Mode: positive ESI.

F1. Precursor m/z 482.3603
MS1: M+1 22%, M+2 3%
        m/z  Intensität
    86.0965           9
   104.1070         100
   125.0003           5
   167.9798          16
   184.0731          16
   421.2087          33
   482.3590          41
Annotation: Probably LPC O-16:0, C24H52NO6P, as [M+H]+. Confidence 0.77. RT 96 s. Energy setting: 30.
Peak formulas, by exact mass: 482.3590 C24H53NO6P+ precursor | 184.0731 C5H15NO4P+ | 125.0003 C2H6O4P+ | 104.1070 C5H14NO+ | 86.0965 C5H12N+

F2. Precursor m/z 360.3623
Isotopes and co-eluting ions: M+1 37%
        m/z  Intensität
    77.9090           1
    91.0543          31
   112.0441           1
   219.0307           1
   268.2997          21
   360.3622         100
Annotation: [M]+ of C25H46N; a weak lead is Cetalkonium, CCCCCCCCCCCCCCCC[N+](C)(C)Cc1ccccc1 or something close to it. Class: Benzene and substituted derivatives. Confidence 0.61. RT 122 s. Energy setting: 30.
Structure candidates for C25H46N [M]+, most likely first: Cetalkonium, CCCCCCCCCCCCCCCC[N+](C)(C)Cc1ccccc1 0.61 | benzyl(trihexyl)azanium, CCCCCC[N+](CCCCCC)(CCCCCC)Cc1ccccc1 0.05 | benzyl-ethyl-methyl-pentadecylazanium, CCCCCCCCCCCCCCC[N+](C)(CC)Cc1ccccc1 0.03 | something else 0.31
Peak formulas, by exact mass: 360.3622 C25H46N+ precursor | 268.2997 C18H38N+ loss of C7H8 | 91.0543 C7H7+

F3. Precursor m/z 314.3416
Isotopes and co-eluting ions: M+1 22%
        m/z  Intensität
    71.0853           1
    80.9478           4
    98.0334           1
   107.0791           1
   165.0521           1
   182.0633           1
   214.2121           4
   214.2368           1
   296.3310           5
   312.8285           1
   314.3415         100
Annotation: Tentative composition C20H44NO+. RT 132 s. Energy setting: 30.

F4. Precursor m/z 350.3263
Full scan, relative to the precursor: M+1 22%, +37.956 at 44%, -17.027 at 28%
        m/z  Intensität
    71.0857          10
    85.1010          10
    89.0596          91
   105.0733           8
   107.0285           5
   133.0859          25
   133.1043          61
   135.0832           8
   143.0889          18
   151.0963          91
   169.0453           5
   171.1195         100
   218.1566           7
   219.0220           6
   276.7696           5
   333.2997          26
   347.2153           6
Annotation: Composition C19H44NO4+; not identified further. Class: Organooxygen compounds. Confidence 0.95. RT 136 s. Energy setting: 30.
Peak formulas, by exact mass: 333.2997 C19H41O4+ loss of NH3 | 151.0963 C6H15O4+ | 85.1010 C6H13+ | 71.0857 C5H11+

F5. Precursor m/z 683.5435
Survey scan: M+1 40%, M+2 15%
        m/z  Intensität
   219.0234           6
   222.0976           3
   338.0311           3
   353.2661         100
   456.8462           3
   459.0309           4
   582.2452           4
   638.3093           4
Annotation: Tentative composition C38H76NaO8+. Confidence 0.81. RT 151 s. Energy setting: 30.
Peak formulas, by exact mass: 353.2661 C19H38NaO4+

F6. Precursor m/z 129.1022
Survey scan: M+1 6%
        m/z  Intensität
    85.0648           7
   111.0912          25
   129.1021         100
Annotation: Composition C6H13N2O+; not identified further. This scan alone may not settle the call. Confidence 0.97. RT 182 s. Energy setting: 30.
Peak formulas, by exact mass: 129.1021 C6H13N2O+ precursor | 111.0912 C6H11N2+ loss of H2O | 85.0648 C5H9O+ loss of CH4N2

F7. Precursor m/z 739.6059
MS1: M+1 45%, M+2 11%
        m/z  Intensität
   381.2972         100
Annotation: A weak lead: MG 18:0, C21H42O4, [2M+Na]+. This ion alone may not settle the call. Confidence 0.70. RT 194 s. Energy setting: 30.
Peak formulas, by exact mass: 381.2972 C21H42NaO4+

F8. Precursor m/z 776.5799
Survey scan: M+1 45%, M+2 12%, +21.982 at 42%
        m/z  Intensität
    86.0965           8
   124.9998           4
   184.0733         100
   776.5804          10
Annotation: Likely formula C42H82NO9P ([M+H]+, ion C42H83NO9P+). Class: Glycerophospholipids. Confidence 0.85. RT 234 s. Energy setting: 30.
Peak formulas, by exact mass: 776.5804 C42H83NO9P+ precursor | 184.0733 C5H15NO4P+ | 86.0965 C5H12N+

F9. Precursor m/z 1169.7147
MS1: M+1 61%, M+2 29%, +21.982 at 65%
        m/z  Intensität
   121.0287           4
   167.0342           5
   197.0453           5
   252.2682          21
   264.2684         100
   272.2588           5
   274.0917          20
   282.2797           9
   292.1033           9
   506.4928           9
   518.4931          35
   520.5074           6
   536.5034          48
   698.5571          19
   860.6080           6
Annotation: [M+H]+ of C57H104N2O22; a weak lead is GM3 t18:0/16:1, CCCCCCC=CCCCCCCCC(=O)NC(COC1OC(CO)C(OC2OC(CO)C(O)C(OC3(C(=O)O)CC(O)C(NC(C)=O)C(C(O)C(O)CO)O3)C2O)C(O)C1O)C(O)C(O)CCCCCCCCCCCCCC or something close to it. Class: Sphingolipids. Confidence 0.52. RT 237 s. Energy setting: 30.
Structure candidates for C57H104N2O22 [M+H]+, most likely first: GM3 t18:0/16:1, CCCCCCC=CCCCCCCCC(=O)NC(COC1OC(CO)C(OC2OC(CO)C(O)C(OC3(C(=O)O)CC(O)C(NC(C)=O)C(C(O)C(O)CO)O3)C2O)C(O)C1O)C(O)C(O)CCCCCCCCCCCCCC 0.11 | something else 0.89
Peak formulas, by exact mass: 860.6080 C46H86NO13+ | 698.5571 C40H76NO8+ | 518.4931 C34H64NO2+ | 506.4928 C33H64NO2+ | 292.1033 C11H18NO8+ | 282.2797 C18H36NO+ | 274.0917 C11H16NO7+ | 272.2588 C16H34NO2+ | 264.2684 C18H34N+ | 252.2682 C17H34N+ | 197.0453 C9H9O5+ | 167.0342 C8H7O4+

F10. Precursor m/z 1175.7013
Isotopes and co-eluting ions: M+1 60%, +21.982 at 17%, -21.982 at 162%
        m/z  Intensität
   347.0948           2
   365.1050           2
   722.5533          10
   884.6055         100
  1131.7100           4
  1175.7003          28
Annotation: [M+Na]+ of C57H104N2O21; a weak lead is CCCCCCCCCCC=CC(O)C(COC1OC(CO)C(OC2OC(CO)C(O)C(OC3(C(=O)O)CC(O)C(NC(C)=O)C(C(O)C(O)CO)O3)C2O)C(O)C1O)NC(=O)CCCCCCCCCCCCCCCCCC or something close to it. Class: Sphingolipids. Confidence 0.52. RT 242 s. Energy setting: 30.
Structure candidates for C57H104N2O21 [M+Na]+, most likely first: GM3 d18:1/16:0, CCCCCCCCCCCCCC=CC(O)C(COC1OC(CO)C(OC2OC(CO)C(O)C(OC3(C(=O)O)CC(O)C(NC(C)=O)C(C(O)C(O)CO)O3)C2O)C(O)C1O)NC(=O)CCCCCCCCCCCCCCC 0.30 | CCCCCCCCCCCC=CC(O)C(COC1OC(CO)C(OC2OC(CO)C(O)C(OC3(C(=O)O)CC(O)C(NC(C)=O)C(C(O)C(O)CO)O3)C2O)C(O)C1O)NC(=O)CCCCCCCCCCCCCCCCC 0.06 | GM3 d20:1/14:0, CCCCCCCCCCCCCCCC=CC(O)C(COC1OC(CO)C(OC2OC(CO)C(O)C(OC3(C(=O)O)CC(O)C(NC(C)=O)C(C(O)C(O)CO)O3)C2O)C(O)C1O)NC(=O)CCCCCCCCCCCCC 0.06 | CCCCCCCCCCC=CC(O)C(COC1OC(CO)C(OC2OC(CO)C(O)C(OC3(C(=O)O)CC(O)C(NC(C)=O)C(C(O)C(O)CO)O3)C2O)C(O)C1O)NC(=O)CCCCCCCCCCCCCCCCCC 0.04 | CCCCCCCCCCCCC=CC(O)C(COC1OC(CO)C(OC2OC(CO)C(O)C(OC3(C(=O)O)CC(O)C(NC(C)=O)C(C(O)C(O)CO)O3)C2O)C(O)C1O)NC(=O)CCCCCCCCCCCCCCCC 0.03 | something else 0.51
Peak formulas, by exact mass: 1175.7003 C57H104N2NaO21+ precursor | 1131.7100 C56H104N2NaO19+ loss of CO2 | 884.6055 C46H87NNaO13+ | 722.5533 C40H77NNaO8+

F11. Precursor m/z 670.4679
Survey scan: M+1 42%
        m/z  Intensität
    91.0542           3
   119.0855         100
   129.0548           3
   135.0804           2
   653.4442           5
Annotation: Tentative composition C40H64NO7+. Confidence 0.77. RT 247 s. Energy setting: 30.
Peak formulas, by exact mass: 119.0855 C9H11+

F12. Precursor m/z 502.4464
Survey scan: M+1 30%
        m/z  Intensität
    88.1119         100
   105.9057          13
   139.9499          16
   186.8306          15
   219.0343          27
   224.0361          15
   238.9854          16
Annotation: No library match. Candidate ion formulas, none certain: C29H60NO5+ 0.24. By mass alone: 88.1119 C5H14N+. RT 252 s. Energy setting: 30.

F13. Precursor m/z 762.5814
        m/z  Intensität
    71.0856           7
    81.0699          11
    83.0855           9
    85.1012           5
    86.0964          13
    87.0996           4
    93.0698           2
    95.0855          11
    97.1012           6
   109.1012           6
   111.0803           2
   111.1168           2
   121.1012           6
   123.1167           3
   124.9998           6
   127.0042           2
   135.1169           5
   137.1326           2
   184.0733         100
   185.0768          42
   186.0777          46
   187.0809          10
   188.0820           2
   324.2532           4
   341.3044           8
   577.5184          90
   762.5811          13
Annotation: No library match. No confident formula. By mass alone: 135.1169 C10H15+, 121.1012 C9H13+, 109.1012 C8H13+, 97.1012 C7H13+, 95.0855 C7H11+, 86.0964 C5H12N+, 85.1012 C6H13+, 83.0855 C6H11+, 81.0699 C6H9+, 71.0856 C5H11+. The spectrum may be mixed. RT 296 s. Energy setting: 30.

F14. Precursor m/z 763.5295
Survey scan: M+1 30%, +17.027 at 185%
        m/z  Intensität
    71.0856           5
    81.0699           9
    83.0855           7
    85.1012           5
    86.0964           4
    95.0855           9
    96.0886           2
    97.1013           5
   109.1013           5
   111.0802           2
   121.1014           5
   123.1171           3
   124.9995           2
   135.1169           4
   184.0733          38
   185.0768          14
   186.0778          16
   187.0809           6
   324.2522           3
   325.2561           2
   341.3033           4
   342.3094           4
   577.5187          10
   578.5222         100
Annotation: Tentative composition C40H77NO10P+. What was isolated is the M+1 isotope of that ion. RT 297 s. Energy setting: 30.

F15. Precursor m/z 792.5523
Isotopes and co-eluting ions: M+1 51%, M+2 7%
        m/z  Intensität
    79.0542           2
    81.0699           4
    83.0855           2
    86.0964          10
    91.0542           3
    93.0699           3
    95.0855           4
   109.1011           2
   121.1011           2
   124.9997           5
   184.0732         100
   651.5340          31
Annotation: Tentative composition C45H79NO8P+. Confidence 0.85. RT 305 s. Energy setting: 30.
Peak formulas, by exact mass: 651.5340 C43H71O4+ | 184.0732 C5H15NO4P+ | 124.9997 C2H6O4P+ | 95.0855 C7H11+ | 86.0964 C5H12N+ | 81.0699 C6H9+

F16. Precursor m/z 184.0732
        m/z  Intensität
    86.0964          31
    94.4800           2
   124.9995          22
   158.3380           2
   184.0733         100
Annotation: Composition C5H15NO4P+; not identified further. May be an in-source fragment. Confidence 0.95. The spectrum may be mixed. RT 320 s. Energy setting: 30.
Peak formulas, by exact mass: 184.0733 C5H15NO4P+ precursor | 124.9995 C2H6O4P+ loss of C3H9N | 86.0964 C5H12N+ loss of H3PO4

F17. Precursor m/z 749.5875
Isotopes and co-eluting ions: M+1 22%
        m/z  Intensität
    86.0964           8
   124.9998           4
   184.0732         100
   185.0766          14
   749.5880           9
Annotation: Lipid PC 33:0 (C41H82NO8P, [M+H]+); chains and positions are not fixed. What was isolated is the M+1 isotope of that ion. Confidence 0.92. RT 330 s. Energy setting: 30.

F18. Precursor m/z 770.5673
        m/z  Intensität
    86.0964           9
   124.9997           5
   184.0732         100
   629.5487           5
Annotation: Tentative composition C43H81NO8P+. The spectrum may be mixed. RT 344 s. Energy setting: 30.
Peak formulas, by exact mass: 629.5487 C41H73O4+ | 184.0732 C5H15NO4P+ | 124.9997 C2H6O4P+ | 86.0964 C5H12N+

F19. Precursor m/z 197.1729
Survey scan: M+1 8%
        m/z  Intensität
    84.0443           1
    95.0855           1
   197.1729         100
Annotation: Composition C12H22NO+; not identified further. What was isolated is the M+1 isotope of that ion. Confidence 0.98. RT 394 s. Energy setting: 30.

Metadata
Species: Homo sapiens
Mass spectrometer: Thermo Q Exactive HF hybrid Orbitrap
This injection: method: reversed phase C18, positive mode; treatment: fatty acid supplementation; time: 12 days; material: iPSC-derived cardiomyocytes; genotype: HADHA mutant; mass range: lowmz
Project: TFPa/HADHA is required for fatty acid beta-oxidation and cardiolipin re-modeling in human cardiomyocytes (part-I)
